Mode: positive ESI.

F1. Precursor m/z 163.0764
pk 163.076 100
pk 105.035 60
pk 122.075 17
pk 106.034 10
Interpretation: Composition C10H11O2+; not identified further. A better scan would help confirm this. (p = 0.95). Retention time: 1.5 min.
Annotated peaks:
  105.035 = C7H5O+
  163.076 = C10H11O2+ precursor
Possible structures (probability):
  0.30 Allyl benzoate, C=CCOC(=O)c1ccccc1 as [M+H]+
  0.09 Benzoylacetone, CC(=O)CC(=O)c1ccccc1 as [M+H]+
  0.05 3-hydroxypropyl benzoate, O=C(OCCCO)c1ccccc1 as [M+H-H2O]+
  0.56 none of these

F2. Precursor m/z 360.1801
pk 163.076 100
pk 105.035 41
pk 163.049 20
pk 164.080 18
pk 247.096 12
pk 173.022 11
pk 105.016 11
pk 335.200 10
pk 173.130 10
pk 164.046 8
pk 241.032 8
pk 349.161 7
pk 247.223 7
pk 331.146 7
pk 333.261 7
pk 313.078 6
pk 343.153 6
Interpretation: Likely Di(propylene glycol) dibenzoate, CC(COCC(C)OC(=O)c1ccccc1)OC(=O)c1ccccc1 or a close isomer (C20H22O5, [M+NH4]+). A better scan would help confirm this. (p = 0.79). Retention time: 1.0 min.
Annotated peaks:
  163.076 = C10H11O2+
  247.096 = C14H15O4+
  343.153 = C20H23O5+
Possible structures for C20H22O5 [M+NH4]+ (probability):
  0.46 Di(propylene glycol) dibenzoate, CC(COCC(C)OC(=O)c1ccccc1)OC(=O)c1ccccc1
  0.19 2-(2-benzoyloxypropoxy)propyl benzoate, CC(COC(=O)c1ccccc1)OCC(C)OC(=O)c1ccccc1
  0.09 2-(1-benzoyloxypropan-2-yloxy)propyl benzoate, CC(COC(=O)c1ccccc1)OC(C)COC(=O)c1ccccc1
  0.08 3-(3-benzoyloxypropoxy)propyl benzoate, O=C(OCCCOCCCOC(=O)c1ccccc1)c1ccccc1
  0.18 none of these

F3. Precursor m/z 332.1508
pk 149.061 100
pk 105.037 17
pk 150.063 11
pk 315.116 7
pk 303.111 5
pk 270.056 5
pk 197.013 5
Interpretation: Composition C18H22NO5+; not identified further. A better scan would help confirm this. (p = 0.96). Retention time: 0.9 min.
Annotated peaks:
  149.061 = C9H9O2+
Possible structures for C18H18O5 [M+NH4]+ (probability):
  0.30 Diethylene glycol dibenzoate, O=C(OCCOCCOC(=O)c1ccccc1)c1ccccc1
  0.70 none of these

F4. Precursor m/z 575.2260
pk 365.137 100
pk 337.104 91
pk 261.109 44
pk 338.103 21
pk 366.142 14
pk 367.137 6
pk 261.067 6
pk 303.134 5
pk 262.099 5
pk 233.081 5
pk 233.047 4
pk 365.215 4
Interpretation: C31H36NaO9+; most likely C31H36O9 as [M+Na]+. No structure assigned. (p = 0.77). Retention time: 1.0 min.
Annotated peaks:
  233.047 = C12H9O5+
  261.109 = C13H18NaO4+
  303.134 = C19H20NaO2+

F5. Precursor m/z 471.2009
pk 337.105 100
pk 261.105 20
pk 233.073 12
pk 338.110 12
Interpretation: C24H32NaO8+; most likely C24H32O8 as [M+Na]+. No structure assigned. A better scan would help confirm this. (p = 0.75). Retention time: 0.9 min.
Annotated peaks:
  337.105 = C18H18NaO5+

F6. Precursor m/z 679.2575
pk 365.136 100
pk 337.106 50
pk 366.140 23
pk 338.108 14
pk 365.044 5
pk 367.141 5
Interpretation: Ranked ion formulas (unconfirmed): C33H43O15+ (89% of fragment height). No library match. Retention time: 1.5 min.

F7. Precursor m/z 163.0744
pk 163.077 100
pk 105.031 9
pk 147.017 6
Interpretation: Composition C10H11O2+; not identified further. A better scan would help confirm this. Retention time: 0.9 min.

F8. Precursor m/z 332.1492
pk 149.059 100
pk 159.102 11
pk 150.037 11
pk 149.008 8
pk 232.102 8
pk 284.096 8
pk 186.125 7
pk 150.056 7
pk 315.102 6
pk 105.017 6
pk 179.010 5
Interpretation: C18H22NO5+; most likely C18H18O5 as [M+NH4]+. No structure assigned. A better scan would help confirm this. (p = 0.70). Retention time: 1.5 min.
Annotated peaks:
  105.017 = C3H5O4+
  149.059 = C9H9O2+
  150.056 = C8H8NO2+
  159.102 = C8H15O3+
Possible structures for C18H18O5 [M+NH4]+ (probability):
  0.32 Diethylene glycol dibenzoate, O=C(OCCOCCOC(=O)c1ccccc1)c1ccccc1
  0.68 none of these

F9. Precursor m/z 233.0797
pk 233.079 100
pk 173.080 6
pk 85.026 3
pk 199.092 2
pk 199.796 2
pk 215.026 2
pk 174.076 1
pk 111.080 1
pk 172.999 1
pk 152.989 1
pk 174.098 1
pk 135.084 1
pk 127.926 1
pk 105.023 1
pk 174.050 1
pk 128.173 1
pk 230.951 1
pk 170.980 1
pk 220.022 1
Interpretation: Tentative composition C11H14NaO4+. Another ion of the same compound would help confirm this. Retention time: 1.0 min.

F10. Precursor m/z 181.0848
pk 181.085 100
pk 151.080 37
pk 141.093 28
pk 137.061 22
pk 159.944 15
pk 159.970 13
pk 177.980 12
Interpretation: Tentative composition C10H13O3+. A better scan would help confirm this. Retention time: 1.0 min.

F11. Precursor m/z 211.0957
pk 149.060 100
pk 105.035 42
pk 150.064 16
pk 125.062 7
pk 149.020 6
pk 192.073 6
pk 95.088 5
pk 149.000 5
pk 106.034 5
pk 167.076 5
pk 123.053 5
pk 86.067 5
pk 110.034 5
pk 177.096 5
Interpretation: [M+H]+ of C11H14O4, probably 2-(2-Hydroxyethoxy)ethyl benzoate, O=C(OCCOCCO)c1ccccc1. A better scan would help confirm this. (p = 0.76). Retention time: 1.3 min.
Annotated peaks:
  105.035 = C7H5O+ benzoyl
  125.062 = C7H9O2+
  149.060 = C9H9O2+ (*CCOC(=O)c1ccccc1)
Possible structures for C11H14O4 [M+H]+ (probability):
  0.76 2-(2-Hydroxyethoxy)ethyl benzoate, O=C(OCCOCCO)c1ccccc1
  0.24 none of these

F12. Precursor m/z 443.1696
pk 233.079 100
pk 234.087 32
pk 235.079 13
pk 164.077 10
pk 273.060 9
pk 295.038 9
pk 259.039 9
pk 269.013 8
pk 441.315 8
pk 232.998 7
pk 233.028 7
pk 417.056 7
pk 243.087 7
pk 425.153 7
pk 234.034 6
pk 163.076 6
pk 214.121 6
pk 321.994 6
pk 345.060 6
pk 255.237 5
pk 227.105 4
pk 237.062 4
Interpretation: Tentative composition C22H28NaO8+. A better scan would help confirm this. (p = 0.89). Retention time: 1.1 min.
Annotated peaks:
  163.076 = C10H11O2+
  237.062 = C8H13O8+
  243.087 = C11H15O6+
  345.060 = C15H14NaO8+
  425.153 = C22H26NaO7+

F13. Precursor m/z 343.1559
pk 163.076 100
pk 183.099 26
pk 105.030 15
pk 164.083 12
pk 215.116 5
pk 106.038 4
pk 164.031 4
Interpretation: Tentatively Di(propylene glycol) dibenzoate, CC(COCC(C)OC(=O)c1ccccc1)OC(=O)c1ccccc1 (C20H22O5, [M+H]+). (p = 0.56). Retention time: 1.5 min.
Annotated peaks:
  163.076 = C10H11O2+
Possible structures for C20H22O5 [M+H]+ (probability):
  0.56 Di(propylene glycol) dibenzoate, CC(COCC(C)OC(=O)c1ccccc1)OC(=O)c1ccccc1
  0.20 2-(2-benzoyloxypropoxy)propyl benzoate, CC(COC(=O)c1ccccc1)OCC(C)OC(=O)c1ccccc1
  0.06 3-(3-benzoyloxypropoxy)propyl benzoate, O=C(OCCCOCCCOC(=O)c1ccccc1)c1ccccc1
  0.06 2-(1-benzoyloxypropan-2-yloxy)propyl benzoate, CC(COC(=O)c1ccccc1)OC(C)COC(=O)c1ccccc1
  0.12 none of these

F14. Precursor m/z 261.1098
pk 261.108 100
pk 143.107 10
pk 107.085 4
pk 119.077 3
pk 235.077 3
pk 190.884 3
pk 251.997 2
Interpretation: C13H18NaO4+; most likely C13H18O4 as [M+Na]+. No structure assigned. Another ion of the same compound would help confirm this. (p = 0.84). Retention time: 1.4 min.
Annotated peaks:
  143.107 = C8H15O2+
  261.108 = C13H18NaO4+ precursor

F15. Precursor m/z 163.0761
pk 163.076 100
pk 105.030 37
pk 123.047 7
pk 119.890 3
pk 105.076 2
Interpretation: Tentative composition C10H11O2+. May be an in-source fragment. Retention time: 0.9 min.

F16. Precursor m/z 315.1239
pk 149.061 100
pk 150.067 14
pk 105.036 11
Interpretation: [M+H]+ of C18H18O5, probably Diethylene glycol dibenzoate, O=C(OCCOCCOC(=O)c1ccccc1)c1ccccc1. (p = 0.88). Retention time: 1.4 min.
Annotated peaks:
  149.061 = C9H9O2+ (*CCOC(=O)c1ccccc1)
Possible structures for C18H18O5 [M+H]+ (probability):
  0.88 Diethylene glycol dibenzoate, O=C(OCCOCCOC(=O)c1ccccc1)c1ccccc1
  0.12 none of these

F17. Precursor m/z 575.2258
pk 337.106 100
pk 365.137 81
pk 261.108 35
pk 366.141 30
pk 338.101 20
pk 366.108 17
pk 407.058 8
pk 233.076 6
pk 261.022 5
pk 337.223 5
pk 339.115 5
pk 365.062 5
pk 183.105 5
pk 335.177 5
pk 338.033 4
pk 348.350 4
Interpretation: C31H36NaO9+; most likely C31H36O9 as [M+Na]+. No structure assigned. (p = 0.77). Retention time: 1.5 min.
Annotated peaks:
  261.108 = C13H18NaO4+
  365.062 = C18H14NaO7+

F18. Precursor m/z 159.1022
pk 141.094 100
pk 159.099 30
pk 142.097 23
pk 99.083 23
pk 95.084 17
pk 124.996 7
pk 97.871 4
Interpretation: Tentative composition C8H15O3+. A better scan would help confirm this. Retention time: 1.6 min.

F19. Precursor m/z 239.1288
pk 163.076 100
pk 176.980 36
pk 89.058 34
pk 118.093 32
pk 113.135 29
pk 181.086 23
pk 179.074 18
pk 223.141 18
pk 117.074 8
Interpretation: C13H19O4+; most likely C13H18O4 as [M+H]+. No structure assigned. Class: Benzene and substituted derivatives. A better scan would help confirm this. (p = 0.93). Retention time: 1.5 min.
Annotated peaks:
  89.058 = C4H9O2+
  163.076 = C10H11O2+
  181.086 = C10H13O3+
Possible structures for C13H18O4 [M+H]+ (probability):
  0.17 1-(2-hydroxypropoxy)propan-2-yl benzoate, CC(O)COCC(C)OC(=O)c1ccccc1
  0.08 1-(1-hydroxypropan-2-yloxy)propan-2-yl benzoate, CC(CO)OCC(C)OC(=O)c1ccccc1
  0.08 2-(2-hydroxypropoxy)propyl benzoate, CC(O)COC(C)COC(=O)c1ccccc1
  0.05 3-(3-hydroxypropoxy)propyl benzoate, O=C(OCCCOCCCO)c1ccccc1
  0.04 2-(1-hydroxypropan-2-yloxy)propyl benzoate, CC(CO)OC(C)COC(=O)c1ccccc1
  0.58 none of these

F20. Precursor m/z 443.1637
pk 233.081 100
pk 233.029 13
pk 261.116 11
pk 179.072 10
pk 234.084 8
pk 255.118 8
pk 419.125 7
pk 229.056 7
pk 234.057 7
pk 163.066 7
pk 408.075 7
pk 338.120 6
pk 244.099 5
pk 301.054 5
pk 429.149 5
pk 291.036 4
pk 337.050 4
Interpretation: Tentative composition C22H28NaO8+. A better scan would help confirm this. (p = 0.89). Retention time: 1.2 min.
Annotated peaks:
  179.072 = C10H11O3+
  429.149 = C21H26NaO8+
Possible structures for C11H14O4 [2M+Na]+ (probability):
  0.19 Methylxanthoxylin, COc1cc(OC)c(C(C)=O)c(O)c1C
  0.81 none of these

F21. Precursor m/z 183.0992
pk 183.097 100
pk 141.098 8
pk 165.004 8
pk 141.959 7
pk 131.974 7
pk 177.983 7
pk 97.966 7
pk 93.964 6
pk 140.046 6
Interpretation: Likely inorganic or metal-containing ion. A better scan would help confirm this. (p = 0.78). Retention time: 1.5 min.

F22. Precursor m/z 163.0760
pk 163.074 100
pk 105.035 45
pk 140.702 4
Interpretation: Composition C10H11O2+; not identified further. A better scan would help confirm this. (p = 0.96). Retention time: 1.5 min.
Annotated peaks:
  105.035 = C7H5O+
  163.074 = C10H11O2+ precursor
Possible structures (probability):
  0.34 Allyl benzoate, C=CCOC(=O)c1ccccc1 as [M+H]+
  0.10 Benzoylacetone, CC(=O)CC(=O)c1ccccc1 as [M+H]+
  0.05 3-hydroxypropyl benzoate, O=C(OCCCO)c1ccccc1 as [M+H-H2O]+
  0.51 none of these

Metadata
Species: Homo sapiens
Acquired on: maXis
Method: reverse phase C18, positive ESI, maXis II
Material: skin swab
Treatment: decomposition of donor body outdoors
Extract: 80% methanol
Clinical group: deceased
Title: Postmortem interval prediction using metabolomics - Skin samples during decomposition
